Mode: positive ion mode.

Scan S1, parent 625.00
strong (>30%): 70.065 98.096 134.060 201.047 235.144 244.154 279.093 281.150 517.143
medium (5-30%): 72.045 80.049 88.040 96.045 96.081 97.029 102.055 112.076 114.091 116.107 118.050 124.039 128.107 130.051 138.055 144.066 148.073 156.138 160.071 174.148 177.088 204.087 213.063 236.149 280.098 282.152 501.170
Likely inorganic or metal-containing ion. A better scan would help confirm this. (p = 0.78). RT = 32 s

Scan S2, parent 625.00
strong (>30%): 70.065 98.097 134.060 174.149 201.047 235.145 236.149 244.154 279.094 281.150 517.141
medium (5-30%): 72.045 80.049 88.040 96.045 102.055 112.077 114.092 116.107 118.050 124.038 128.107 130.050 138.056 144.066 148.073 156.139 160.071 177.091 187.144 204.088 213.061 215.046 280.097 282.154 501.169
Likely inorganic or metal-containing ion. A better scan would help confirm this. (p = 0.78). RT = 32 s

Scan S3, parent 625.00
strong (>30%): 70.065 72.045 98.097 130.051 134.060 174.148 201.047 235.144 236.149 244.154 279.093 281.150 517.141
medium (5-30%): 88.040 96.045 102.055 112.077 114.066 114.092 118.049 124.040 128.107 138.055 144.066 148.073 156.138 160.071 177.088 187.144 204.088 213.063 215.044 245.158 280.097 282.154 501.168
Likely inorganic or metal-containing ion. A better scan would help confirm this. (p = 0.78). RT = 33 s

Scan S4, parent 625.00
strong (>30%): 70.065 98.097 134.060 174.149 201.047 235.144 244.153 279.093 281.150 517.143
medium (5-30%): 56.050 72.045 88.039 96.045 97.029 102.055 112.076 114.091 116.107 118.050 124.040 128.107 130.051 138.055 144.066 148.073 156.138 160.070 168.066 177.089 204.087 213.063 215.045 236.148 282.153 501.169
Likely inorganic or metal-containing ion. A better scan would help confirm this. (p = 0.78). RT = 32 s

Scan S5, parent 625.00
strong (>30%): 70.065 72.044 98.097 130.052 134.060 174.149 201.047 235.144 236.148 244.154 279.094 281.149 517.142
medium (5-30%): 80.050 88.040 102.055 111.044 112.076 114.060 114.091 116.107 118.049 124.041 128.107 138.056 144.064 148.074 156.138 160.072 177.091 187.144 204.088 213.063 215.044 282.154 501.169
Likely inorganic or metal-containing ion. A better scan would help confirm this. (p = 0.78). RT = 32 s

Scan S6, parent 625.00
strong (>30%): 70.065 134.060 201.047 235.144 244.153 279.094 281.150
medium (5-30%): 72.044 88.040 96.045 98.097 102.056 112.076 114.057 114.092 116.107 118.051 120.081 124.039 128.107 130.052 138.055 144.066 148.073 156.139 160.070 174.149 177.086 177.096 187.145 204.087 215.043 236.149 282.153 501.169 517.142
Likely inorganic or metal-containing ion. A better scan would help confirm this. (p = 0.78). RT = 31 s

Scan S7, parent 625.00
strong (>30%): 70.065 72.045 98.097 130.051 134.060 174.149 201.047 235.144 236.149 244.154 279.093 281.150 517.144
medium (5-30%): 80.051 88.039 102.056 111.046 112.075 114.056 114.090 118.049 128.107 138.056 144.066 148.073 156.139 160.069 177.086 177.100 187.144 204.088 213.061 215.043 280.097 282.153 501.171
Likely inorganic or metal-containing ion. A better scan would help confirm this. (p = 0.78). RT = 33 s

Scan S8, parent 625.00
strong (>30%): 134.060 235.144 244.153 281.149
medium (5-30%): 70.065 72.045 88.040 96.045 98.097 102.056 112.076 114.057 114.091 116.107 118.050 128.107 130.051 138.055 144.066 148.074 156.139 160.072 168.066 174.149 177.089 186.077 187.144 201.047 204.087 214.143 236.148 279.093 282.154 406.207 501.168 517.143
Likely inorganic or metal-containing ion. A better scan would help confirm this. (p = 0.78). RT = 31 s

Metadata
Source given for the study: cover crops
Study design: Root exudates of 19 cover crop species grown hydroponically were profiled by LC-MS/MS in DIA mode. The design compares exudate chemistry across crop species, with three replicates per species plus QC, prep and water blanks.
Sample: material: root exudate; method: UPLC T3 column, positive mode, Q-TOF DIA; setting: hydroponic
Data set: CoverCrop RootExudates LCMS/MS DIA
Repository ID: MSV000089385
